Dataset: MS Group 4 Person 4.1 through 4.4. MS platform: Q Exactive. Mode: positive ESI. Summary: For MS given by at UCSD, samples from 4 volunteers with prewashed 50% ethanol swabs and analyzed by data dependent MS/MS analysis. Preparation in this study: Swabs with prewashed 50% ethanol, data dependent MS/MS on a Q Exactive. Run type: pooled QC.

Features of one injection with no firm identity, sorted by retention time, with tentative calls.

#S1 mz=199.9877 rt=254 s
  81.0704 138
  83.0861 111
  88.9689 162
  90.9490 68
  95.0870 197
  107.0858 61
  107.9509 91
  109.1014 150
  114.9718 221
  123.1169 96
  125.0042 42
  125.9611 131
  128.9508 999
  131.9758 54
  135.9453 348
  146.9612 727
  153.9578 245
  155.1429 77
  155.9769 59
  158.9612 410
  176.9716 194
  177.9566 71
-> Likely inorganic or metal-containing ion. Estimated probability 0.80.

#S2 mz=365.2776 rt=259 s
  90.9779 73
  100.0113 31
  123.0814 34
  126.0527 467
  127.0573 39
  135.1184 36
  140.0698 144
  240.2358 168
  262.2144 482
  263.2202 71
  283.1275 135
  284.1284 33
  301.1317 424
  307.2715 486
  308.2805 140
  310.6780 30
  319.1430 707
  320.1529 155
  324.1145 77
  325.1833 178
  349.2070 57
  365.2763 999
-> Composition C19H38N2NaO3+; not identified further. A better scan would help confirm this.

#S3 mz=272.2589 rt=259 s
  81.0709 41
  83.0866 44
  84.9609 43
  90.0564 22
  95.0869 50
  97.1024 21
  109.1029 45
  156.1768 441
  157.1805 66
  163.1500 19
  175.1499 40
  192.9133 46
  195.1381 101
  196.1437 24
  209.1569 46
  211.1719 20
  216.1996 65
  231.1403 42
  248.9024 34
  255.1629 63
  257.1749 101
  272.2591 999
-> Ion formula probably C16H34NO2+. The call may need more than this one scan.
